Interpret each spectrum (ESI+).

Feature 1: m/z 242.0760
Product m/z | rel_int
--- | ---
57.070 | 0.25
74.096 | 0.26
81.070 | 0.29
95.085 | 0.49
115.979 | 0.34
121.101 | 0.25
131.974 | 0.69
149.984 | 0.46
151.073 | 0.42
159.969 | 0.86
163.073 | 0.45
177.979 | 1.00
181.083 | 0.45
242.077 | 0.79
By mass alone: 57.070 C4H9+. tR 1.2 min.

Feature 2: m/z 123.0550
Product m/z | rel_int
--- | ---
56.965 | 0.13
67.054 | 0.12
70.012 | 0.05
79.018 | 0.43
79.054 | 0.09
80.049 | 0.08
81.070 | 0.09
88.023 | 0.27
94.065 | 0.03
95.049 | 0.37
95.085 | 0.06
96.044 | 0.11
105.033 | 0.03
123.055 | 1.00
Likely Nicotinamide, NC(=O)c1cccnc1 (C6H6N2O, [M+H]+). tR 1.1 min.

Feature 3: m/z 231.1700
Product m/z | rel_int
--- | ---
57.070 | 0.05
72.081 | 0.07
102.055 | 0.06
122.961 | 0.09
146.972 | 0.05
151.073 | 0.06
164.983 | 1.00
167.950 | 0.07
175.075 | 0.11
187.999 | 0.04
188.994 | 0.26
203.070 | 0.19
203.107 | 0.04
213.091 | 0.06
Tentative composition C11H23N2O3+. A better scan would help confirm this. Some main peaks are unassigned, so the spectrum may be mixed. tR 1.1 min.

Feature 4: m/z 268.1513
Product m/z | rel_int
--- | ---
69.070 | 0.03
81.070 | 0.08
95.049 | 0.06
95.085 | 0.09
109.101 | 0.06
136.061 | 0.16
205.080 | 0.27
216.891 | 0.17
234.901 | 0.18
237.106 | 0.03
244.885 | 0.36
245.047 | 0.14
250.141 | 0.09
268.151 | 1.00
The ion is C12H23NNaO4+. Another ion of the same compound would help confirm this. tR 1.1 min.

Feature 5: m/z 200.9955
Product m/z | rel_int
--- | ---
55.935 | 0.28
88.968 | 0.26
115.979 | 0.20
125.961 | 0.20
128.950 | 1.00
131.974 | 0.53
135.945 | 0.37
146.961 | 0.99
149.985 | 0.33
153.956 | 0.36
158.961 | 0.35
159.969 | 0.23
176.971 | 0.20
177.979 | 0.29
Reads as inorganic or metal-containing ion. tR 1.0 min.

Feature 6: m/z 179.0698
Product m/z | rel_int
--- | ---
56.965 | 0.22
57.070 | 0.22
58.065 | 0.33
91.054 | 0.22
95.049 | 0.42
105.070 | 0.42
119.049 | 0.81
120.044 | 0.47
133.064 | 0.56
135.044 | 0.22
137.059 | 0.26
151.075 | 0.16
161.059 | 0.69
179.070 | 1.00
C10H11O3+; most likely C10H10O3 as [M+H]+. No structure assigned. tR 1.0 min.
Fragment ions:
- 91.054 C7H7+ (loss of C3H4O3)
- 95.049 C6H7O+ (loss of C4H4O2)
- 105.070 C8H9+ (loss of C2H2O3)
- 119.049 C8H7O+ (loss of C2H4O2)
- 133.064 C9H9O+ (loss of CH2O2)
- 135.044 C8H7O2+ (loss of C2H4O)
- 137.059 C8H9O2+ (loss of C2H2O)
- 151.075 C9H11O2+ (loss of CO)
- 161.059 C10H9O2+ (loss of H2O)
- 179.070 C10H11O3+ (precursor)

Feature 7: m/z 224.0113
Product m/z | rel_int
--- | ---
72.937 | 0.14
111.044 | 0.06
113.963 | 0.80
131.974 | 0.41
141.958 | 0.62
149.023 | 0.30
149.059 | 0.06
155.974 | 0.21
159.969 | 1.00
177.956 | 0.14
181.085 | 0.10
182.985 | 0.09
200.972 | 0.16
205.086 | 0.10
Probably not a sample metabolite as such: iron adduct ion, FeC7H10N3O2+. tR 1.0 min.

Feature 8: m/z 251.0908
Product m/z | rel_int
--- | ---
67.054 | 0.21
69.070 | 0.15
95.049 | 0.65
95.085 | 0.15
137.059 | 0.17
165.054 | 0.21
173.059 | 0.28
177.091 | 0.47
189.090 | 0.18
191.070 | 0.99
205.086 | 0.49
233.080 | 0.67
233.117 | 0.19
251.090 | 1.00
[M+H]+ of C13H14O5; a weak lead is Citrinin, CC1=C2C(=COC(C)C2C)C(=O)C(C(=O)O)=C1O or something close to it. tR 1.0 min.
Fragment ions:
- 67.054 C5H7+
- 69.070 C5H9+
- 95.049 C6H7O+
- 95.085 C7H11+
- 137.059 C8H9O2+
- 165.054 C9H9O3+ (loss of C4H6O2)
- 173.059 C11H9O2+ (loss of C2H6O3)
- 177.091 C11H13O2+ (loss of C2H2O3)
- 189.090 C12H13O2+ (loss of CH2O3)
- 191.070 C11H11O3+ (loss of C2H4O2)
- 205.086 C12H13O3+ (loss of CH2O2)
- 233.080 C13H13O4+ (loss of H2O)
- 251.090 C13H15O5+ (precursor)
Possible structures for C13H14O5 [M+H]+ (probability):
- Citrinin, CC1=C2C(=COC(C)C2C)C(=O)C(C(=O)O)=C1O: 32%
- other: 68%

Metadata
Instrument: Q Exactive
Study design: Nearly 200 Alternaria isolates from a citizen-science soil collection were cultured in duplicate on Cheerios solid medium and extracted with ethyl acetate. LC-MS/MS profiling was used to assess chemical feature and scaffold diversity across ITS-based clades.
This injection: extract: ethyl acetate; material: altertoxin II; run type: standard; method: C18 reverse phase, positive ESI, Q Exactive
Project: Chemical and Genetic Fungal Diversity
Tags: LCMS, ALTERNARIA
MassIVE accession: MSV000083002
